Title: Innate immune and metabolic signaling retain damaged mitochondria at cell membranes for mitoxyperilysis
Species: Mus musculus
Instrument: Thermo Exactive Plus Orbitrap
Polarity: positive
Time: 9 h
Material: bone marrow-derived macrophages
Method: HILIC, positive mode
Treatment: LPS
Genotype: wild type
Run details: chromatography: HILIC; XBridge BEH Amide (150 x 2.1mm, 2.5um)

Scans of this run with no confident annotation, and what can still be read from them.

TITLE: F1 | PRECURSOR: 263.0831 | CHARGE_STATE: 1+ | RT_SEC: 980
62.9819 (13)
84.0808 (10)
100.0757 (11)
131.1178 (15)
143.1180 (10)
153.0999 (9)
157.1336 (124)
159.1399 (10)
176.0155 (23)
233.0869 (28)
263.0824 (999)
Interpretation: [M+Na]+ of C8H18N2O4S; best candidate, uncertain: 4-(2-Hydroxyethyl)-1-piperazineethanesulfonic acid, O=S(=O)(O)CCN1CCN(CCO)CC1. The selected precursor is its M+2 isotope peak.

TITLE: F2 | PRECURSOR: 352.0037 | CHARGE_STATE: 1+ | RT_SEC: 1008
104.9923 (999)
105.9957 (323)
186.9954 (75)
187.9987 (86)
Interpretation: Candidate ion formulas, none certain: C9H16NNaO6PS2+ (100% of fragment height). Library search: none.

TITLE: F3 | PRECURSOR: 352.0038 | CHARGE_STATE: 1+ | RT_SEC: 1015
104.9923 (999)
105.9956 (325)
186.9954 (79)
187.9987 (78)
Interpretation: Candidate ion formulas, none certain: C9H16NNaO6PS2+ (100% of fragment height). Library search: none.

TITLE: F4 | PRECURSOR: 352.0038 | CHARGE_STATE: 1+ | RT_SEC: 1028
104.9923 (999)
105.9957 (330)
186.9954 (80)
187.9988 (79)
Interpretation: Candidate ion formulas, none certain: C9H16NNaO6PS2+ (100% of fragment height). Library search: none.

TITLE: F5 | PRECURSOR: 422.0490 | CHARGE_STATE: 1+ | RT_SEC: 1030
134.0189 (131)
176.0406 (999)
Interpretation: Candidate ion formulas, none certain: C13H16N3O11S+ (93% of fragment height). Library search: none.

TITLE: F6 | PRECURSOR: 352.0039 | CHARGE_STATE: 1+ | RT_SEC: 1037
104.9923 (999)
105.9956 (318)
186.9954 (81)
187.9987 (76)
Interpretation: Candidate ion formulas, none certain: C9H16NNaO6PS2+ (100% of fragment height). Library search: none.

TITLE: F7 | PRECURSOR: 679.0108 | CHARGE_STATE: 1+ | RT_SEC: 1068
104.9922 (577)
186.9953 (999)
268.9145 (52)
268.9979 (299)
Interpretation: Likely salt cluster ion: C16H24O16Na9+.

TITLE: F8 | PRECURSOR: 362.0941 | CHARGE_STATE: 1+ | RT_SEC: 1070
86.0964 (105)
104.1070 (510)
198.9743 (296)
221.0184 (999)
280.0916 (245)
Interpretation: Small ions: 104.1070 C5H14NO+, 86.0964 C5H12N+. Possible markers: 104.1070 (choline). Candidate ion formulas, none certain: C14H17N3NaO7+ (100% of fragment height). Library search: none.

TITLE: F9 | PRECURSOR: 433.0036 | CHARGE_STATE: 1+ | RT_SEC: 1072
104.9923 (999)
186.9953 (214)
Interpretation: Likely salt cluster ion: C10H15O10Na6+.

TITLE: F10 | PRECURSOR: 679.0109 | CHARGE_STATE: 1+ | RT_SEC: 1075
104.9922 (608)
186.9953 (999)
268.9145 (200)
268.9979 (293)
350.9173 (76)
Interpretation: Likely salt cluster ion: C16H24O16Na9+.

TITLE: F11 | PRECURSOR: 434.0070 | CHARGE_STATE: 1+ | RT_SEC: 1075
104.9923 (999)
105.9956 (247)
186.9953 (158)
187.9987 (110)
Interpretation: No confident formula. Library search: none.

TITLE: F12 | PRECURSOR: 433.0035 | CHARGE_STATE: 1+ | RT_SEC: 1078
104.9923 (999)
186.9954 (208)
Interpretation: Likely salt cluster ion: C10H15O10Na6+.

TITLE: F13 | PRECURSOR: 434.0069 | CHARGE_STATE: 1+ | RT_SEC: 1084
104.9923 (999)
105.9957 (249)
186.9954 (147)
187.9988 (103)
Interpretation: No confident formula. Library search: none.

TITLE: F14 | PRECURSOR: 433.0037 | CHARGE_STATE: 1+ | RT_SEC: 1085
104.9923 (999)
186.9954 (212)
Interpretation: Likely salt cluster ion: C10H15O10Na6+.

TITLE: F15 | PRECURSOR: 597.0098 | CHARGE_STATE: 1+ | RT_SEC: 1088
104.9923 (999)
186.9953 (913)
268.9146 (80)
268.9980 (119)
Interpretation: Likely salt cluster ion: C14H21O14Na8+.

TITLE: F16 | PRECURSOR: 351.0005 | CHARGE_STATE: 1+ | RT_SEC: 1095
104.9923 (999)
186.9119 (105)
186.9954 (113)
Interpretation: Likely salt cluster ion: C8H12O8Na5+.

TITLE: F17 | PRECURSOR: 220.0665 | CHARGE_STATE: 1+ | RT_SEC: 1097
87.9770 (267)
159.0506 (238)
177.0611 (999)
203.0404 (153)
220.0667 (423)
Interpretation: Neutral losses: NH3 to 203.0404, HNCO to 177.0611. No confident formula. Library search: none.

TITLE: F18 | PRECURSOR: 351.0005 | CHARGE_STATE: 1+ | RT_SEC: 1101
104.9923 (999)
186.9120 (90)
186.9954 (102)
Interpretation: Likely salt cluster ion: C8H12O8Na5+.

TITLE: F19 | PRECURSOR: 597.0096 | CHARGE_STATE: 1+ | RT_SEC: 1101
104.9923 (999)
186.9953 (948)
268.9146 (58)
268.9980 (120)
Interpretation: Likely salt cluster ion: C14H21O14Na8+.

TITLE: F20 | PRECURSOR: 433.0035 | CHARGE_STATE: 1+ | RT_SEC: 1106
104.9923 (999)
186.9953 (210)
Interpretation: Likely salt cluster ion: C10H15O10Na6+.

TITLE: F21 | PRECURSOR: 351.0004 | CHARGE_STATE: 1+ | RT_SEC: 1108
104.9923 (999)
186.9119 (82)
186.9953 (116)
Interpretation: Likely salt cluster ion: C8H12O8Na5+.

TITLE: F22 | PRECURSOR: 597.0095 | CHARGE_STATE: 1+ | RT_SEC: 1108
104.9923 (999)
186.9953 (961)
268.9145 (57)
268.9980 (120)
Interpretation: Likely salt cluster ion: C14H21O14Na8+.

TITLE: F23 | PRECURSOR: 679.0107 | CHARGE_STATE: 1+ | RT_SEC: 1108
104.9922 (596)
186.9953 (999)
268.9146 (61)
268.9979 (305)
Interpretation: Likely salt cluster ion: C16H24O16Na9+.

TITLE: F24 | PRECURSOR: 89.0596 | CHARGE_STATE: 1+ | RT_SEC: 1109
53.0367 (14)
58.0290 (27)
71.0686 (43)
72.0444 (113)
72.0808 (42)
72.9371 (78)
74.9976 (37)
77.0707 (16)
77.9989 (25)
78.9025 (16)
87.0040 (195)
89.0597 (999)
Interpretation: Best ion formula, uncertain: C4H9O2+. This spectrum alone may not be enough to confirm it.

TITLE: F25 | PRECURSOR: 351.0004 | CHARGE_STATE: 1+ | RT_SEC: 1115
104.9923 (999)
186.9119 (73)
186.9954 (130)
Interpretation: Likely salt cluster ion: C8H12O8Na5+.

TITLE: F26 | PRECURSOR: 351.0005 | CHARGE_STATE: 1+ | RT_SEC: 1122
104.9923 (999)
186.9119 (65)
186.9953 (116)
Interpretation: Likely salt cluster ion: C8H12O8Na5+.

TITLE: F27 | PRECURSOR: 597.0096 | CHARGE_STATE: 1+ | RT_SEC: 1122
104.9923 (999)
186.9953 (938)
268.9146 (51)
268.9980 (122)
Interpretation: Likely salt cluster ion: C14H21O14Na8+.

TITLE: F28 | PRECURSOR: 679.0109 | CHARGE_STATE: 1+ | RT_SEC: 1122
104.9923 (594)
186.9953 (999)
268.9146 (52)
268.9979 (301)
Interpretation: Likely salt cluster ion: C16H24O16Na9+.

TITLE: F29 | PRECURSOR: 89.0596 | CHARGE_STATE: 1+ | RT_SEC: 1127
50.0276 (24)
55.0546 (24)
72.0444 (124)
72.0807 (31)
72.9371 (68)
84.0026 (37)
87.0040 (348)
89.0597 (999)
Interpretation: Small ions: 55.0546 C4H7+. No confident formula. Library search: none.
